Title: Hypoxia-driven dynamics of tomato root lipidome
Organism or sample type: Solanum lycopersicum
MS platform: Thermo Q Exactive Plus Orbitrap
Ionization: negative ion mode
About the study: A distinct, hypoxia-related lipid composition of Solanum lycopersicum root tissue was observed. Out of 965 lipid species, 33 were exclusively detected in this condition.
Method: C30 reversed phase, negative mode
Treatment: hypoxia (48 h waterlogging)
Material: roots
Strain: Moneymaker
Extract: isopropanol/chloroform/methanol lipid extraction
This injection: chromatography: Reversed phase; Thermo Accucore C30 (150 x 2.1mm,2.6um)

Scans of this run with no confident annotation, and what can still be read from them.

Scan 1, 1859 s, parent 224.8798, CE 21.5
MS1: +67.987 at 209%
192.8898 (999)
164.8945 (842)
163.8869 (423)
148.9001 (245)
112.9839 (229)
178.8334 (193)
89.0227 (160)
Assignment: Likely inorganic or metal-containing ion.

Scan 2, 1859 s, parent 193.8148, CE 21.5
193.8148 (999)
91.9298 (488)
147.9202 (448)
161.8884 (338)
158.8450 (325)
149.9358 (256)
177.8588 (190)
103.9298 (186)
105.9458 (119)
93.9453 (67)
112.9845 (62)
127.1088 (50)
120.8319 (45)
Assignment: Likely inorganic or metal-containing ion. The spectrum may be mixed.

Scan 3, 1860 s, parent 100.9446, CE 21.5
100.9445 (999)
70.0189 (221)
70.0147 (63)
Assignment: Likely inorganic or metal-containing ion. This scan alone may not settle the call. The spectrum may be mixed.

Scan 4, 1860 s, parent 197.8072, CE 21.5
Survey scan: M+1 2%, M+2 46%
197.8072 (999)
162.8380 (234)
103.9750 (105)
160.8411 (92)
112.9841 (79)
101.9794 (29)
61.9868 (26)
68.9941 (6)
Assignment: Likely inorganic or metal-containing ion.

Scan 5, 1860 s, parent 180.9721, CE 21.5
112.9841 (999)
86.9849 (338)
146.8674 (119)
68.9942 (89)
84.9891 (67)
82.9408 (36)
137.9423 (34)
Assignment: Likely inorganic or metal-containing ion. The spectrum may be mixed.

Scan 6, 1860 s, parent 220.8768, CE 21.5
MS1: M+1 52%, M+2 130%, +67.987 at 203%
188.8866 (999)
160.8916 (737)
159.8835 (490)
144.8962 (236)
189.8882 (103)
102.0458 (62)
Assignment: Likely inorganic or metal-containing ion.

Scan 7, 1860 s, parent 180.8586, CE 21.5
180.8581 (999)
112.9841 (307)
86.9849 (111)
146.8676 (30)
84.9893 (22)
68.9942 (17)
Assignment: Likely inorganic or metal-containing ion. The spectrum may be mixed.

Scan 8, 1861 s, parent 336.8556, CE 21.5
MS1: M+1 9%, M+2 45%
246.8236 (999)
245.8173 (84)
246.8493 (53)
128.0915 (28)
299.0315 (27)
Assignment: Likely inorganic or metal-containing ion. This scan alone may not settle the call.

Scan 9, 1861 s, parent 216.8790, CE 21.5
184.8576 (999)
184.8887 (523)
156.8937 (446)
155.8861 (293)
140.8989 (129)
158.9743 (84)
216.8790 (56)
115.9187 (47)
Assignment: Likely inorganic or metal-containing ion. The spectrum may be mixed.

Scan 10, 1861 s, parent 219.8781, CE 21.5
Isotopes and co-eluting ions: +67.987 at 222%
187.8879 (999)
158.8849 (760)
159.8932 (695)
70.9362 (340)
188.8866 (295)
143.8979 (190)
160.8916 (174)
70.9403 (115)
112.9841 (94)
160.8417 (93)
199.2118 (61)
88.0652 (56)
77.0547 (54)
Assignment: Likely inorganic or metal-containing ion.

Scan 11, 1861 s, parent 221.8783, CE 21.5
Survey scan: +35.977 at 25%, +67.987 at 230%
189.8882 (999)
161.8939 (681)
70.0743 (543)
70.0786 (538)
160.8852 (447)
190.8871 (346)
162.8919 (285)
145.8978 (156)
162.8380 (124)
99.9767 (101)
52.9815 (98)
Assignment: Likely inorganic or metal-containing ion.

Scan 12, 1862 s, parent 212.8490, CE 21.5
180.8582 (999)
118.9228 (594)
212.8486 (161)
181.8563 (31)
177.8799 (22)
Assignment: Likely inorganic or metal-containing ion. The spectrum may be mixed.

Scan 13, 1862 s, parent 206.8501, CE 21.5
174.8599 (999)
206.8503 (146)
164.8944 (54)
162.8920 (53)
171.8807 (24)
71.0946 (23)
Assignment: Likely inorganic or metal-containing ion.

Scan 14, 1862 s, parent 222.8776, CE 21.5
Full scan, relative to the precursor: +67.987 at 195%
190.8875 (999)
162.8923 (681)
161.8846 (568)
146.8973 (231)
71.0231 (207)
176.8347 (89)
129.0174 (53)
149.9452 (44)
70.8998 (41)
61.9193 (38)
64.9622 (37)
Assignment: Likely inorganic or metal-containing ion.

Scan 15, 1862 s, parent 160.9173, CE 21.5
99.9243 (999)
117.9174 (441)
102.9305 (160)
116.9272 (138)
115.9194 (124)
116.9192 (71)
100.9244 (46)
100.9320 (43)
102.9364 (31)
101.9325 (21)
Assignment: Likely inorganic or metal-containing ion. The spectrum may be mixed.

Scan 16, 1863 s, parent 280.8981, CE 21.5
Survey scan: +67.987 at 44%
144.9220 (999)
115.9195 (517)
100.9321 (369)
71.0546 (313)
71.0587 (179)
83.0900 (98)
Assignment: Likely inorganic or metal-containing ion.

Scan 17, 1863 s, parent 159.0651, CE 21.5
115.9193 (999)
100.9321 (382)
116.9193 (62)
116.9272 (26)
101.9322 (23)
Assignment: Likely inorganic or metal-containing ion. The spectrum may be mixed.

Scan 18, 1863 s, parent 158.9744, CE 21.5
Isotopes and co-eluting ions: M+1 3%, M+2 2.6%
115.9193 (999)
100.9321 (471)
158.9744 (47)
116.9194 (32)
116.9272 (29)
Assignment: Likely inorganic or metal-containing ion.

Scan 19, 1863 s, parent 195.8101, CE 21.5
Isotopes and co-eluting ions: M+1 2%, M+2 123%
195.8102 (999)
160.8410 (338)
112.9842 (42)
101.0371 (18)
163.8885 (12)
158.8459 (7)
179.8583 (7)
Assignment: Likely inorganic or metal-containing ion.

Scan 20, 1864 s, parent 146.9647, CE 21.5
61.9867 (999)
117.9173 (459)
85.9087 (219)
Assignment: Likely inorganic or metal-containing ion. This scan alone may not settle the call. The spectrum may be mixed.

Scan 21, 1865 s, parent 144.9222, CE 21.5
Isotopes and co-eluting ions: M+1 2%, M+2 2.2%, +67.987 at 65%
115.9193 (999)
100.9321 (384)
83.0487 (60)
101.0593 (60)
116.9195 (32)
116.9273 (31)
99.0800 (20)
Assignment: Likely inorganic or metal-containing ion.

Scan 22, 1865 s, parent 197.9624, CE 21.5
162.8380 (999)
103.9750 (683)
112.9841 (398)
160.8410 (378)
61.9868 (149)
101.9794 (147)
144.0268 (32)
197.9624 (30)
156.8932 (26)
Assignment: Likely inorganic or metal-containing ion. The spectrum may be mixed.

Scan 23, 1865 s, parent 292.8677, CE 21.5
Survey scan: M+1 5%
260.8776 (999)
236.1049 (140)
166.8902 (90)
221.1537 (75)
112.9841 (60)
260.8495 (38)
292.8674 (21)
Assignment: Likely inorganic or metal-containing ion.

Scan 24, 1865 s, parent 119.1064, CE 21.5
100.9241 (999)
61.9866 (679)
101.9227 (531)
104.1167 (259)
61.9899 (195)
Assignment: Likely inorganic or metal-containing ion. This scan alone may not settle the call. The spectrum may be mixed.

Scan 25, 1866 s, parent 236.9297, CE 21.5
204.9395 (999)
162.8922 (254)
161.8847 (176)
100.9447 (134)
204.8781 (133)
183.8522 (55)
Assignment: Likely inorganic or metal-containing ion.

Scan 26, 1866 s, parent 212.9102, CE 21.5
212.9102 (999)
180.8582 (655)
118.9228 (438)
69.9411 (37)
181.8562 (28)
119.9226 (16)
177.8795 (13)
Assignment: Likely inorganic or metal-containing ion.

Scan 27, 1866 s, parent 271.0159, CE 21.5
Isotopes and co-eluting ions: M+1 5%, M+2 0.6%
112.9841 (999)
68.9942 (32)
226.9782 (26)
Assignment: Likely inorganic or metal-containing ion.

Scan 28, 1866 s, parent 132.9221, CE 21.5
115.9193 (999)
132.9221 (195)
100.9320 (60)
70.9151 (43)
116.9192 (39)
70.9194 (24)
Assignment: Likely inorganic or metal-containing ion. This scan alone may not settle the call.

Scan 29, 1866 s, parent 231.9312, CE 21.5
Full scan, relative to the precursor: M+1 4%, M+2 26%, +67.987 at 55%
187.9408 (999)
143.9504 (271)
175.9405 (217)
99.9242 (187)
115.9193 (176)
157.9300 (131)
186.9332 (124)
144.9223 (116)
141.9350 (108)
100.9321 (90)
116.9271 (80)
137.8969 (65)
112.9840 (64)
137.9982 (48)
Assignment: Likely inorganic or metal-containing ion.
